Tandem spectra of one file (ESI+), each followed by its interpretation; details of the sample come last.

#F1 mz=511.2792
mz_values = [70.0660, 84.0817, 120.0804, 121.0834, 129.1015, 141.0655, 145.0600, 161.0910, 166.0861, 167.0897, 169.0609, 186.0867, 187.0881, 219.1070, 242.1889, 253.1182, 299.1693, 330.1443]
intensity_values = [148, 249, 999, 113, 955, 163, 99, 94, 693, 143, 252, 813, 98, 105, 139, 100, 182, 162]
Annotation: By mass alone: 169.0609 C7H9N2O3+, 166.0861 C9H12NO2+, 145.0600 C5H9N2O3+, 141.0655 C6H9N2O2+, 120.0804 C8H10N+. Possible markers: 120.0804 (phenylalanine immonium). Elutes at 2.9 min.

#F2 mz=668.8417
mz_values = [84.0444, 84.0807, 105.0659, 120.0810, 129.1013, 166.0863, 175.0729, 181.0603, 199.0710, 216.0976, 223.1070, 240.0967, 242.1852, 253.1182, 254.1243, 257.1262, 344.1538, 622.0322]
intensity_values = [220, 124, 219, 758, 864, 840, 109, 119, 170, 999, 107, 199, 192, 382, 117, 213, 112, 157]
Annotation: By mass alone: 166.0863 C9H12NO2+, 120.0810 C8H10N+, 105.0659 C3H9N2O2+, 84.0807 C5H10N+, 84.0444 C4H6NO+. Possible markers: 120.0810 (phenylalanine immonium), 84.0444 (glutamate or glutamine fragment). Elutes at 2.8 min.

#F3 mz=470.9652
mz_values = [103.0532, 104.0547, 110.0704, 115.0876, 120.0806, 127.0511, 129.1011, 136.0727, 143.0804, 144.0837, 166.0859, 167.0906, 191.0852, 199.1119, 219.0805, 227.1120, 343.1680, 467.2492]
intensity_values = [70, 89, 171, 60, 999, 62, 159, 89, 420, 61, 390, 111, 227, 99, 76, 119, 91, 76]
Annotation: By mass alone: 120.0806 C8H10N+. Possible markers: 120.0806 (phenylalanine immonium). Elutes at 3.0 min.

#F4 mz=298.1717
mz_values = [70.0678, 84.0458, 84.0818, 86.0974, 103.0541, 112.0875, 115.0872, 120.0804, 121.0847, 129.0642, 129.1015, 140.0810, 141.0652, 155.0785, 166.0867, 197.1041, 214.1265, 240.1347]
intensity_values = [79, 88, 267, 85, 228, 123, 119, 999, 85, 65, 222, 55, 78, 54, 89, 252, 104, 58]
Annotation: By mass alone: 129.1015 C6H13N2O+. Elutes at 2.7 min.

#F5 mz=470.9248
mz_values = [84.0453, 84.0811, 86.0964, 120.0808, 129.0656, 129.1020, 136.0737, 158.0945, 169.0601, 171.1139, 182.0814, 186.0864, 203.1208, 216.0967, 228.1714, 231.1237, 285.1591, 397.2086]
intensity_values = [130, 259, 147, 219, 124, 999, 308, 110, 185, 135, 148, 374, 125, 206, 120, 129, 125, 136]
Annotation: By mass alone: 169.0601 C7H9N2O3+, 129.1020 C6H13N2O+, 129.0656 C5H9N2O2+, 120.0808 C8H10N+, 86.0964 C5H12N+, 84.0811 C5H10N+. Possible markers: 120.0808 (phenylalanine immonium), 84.0811 (lysine or pipecolate immonium). Elutes at 2.7 min.

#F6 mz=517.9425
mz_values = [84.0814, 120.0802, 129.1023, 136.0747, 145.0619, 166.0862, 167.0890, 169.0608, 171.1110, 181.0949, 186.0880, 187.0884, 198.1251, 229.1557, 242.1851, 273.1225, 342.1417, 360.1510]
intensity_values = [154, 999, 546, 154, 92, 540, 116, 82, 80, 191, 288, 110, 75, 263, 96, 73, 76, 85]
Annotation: By mass alone: 169.0608 C7H9N2O3+, 166.0862 C9H12NO2+, 129.1023 C6H13N2O+, 120.0802 C8H10N+. Possible markers: 120.0802 (phenylalanine immonium). Elutes at 2.8 min.

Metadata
Organism or sample type: Mus musculus
MS platform: impact
Method: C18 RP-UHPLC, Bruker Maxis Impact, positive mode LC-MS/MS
